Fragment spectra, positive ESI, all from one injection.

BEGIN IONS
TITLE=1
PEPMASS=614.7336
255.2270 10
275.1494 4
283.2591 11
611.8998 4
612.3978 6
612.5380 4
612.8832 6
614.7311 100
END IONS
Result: Likely inorganic or metal-containing ion. A better scan would help confirm this. (p = 0.73). RT = 9.8 min

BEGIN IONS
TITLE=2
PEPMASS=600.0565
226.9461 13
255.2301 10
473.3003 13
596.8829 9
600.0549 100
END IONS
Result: Likely inorganic or metal-containing ion. A better scan would help confirm this. (p = 0.78). RT = 9.9 min

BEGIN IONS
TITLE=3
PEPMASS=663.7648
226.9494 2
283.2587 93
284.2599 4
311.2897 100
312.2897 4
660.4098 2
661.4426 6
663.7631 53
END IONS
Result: Likely inorganic or metal-containing ion. A better scan would help confirm this. (p = 0.78). RT = 9.9 min

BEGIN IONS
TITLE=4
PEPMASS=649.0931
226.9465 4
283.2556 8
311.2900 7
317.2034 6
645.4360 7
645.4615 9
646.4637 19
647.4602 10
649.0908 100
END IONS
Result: Likely inorganic or metal-containing ion. A better scan would help confirm this. (p = 0.78). RT = 10.0 min

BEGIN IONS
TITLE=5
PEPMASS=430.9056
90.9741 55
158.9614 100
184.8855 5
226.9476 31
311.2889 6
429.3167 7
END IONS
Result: Likely inorganic or metal-containing ion. (p = 0.80). RT = 10.0 min

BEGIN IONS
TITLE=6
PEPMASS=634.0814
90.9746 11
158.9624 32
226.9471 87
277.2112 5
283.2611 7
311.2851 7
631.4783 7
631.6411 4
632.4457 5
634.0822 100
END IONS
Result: Likely inorganic or metal-containing ion. (p = 0.80). RT = 10.1 min

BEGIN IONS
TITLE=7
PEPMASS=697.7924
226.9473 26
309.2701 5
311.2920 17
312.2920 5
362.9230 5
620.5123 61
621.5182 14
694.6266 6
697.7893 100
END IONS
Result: Likely inorganic or metal-containing ion. A better scan would help confirm this. (p = 0.78). RT = 10.1 min

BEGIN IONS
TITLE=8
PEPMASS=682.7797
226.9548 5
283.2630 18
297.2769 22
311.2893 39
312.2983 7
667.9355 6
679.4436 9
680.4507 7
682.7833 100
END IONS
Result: Likely inorganic or metal-containing ion. A better scan would help confirm this. (p = 0.78). RT = 10.1 min

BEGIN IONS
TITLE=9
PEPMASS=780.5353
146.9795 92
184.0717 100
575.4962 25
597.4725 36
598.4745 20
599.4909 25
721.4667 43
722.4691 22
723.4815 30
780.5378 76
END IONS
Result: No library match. Formula: undetermined. Losses from the precursor: C3H9N to 721.4667. RT = 10.2 min

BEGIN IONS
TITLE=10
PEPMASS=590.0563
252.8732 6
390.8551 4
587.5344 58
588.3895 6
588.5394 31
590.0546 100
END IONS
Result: Likely inorganic or metal-containing ion. (p = 0.80). RT = 10.2 min

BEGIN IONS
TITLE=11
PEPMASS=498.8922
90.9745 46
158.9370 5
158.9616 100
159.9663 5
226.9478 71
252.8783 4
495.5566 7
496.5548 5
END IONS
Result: Likely inorganic or metal-containing ion. (p = 0.80). RT = 10.2 min

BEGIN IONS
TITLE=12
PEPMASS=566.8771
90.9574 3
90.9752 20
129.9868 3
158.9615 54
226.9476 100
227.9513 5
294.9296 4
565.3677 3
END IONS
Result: Likely inorganic or metal-containing ion. (p = 0.80). RT = 10.2 min

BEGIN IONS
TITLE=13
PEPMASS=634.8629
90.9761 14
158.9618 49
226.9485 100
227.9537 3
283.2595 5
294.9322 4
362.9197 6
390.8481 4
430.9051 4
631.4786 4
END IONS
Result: Likely inorganic or metal-containing ion. (p = 0.80). RT = 10.3 min

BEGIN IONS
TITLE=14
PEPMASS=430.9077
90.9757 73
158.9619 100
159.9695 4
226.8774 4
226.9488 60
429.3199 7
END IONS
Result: Likely inorganic or metal-containing ion. (p = 0.80). RT = 10.5 min

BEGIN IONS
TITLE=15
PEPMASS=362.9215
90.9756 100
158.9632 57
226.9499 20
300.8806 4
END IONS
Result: Likely inorganic or metal-containing ion. (p = 0.80). RT = 10.6 min

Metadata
Source: Mus musculus
Mass spectrometer: impact
Preparation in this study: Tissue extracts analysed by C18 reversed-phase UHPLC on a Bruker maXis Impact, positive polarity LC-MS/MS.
Sample: method: C18 RP-UHPLC positive maXis Impact; material: cervix; treatment: Trichomonas colonization
Repository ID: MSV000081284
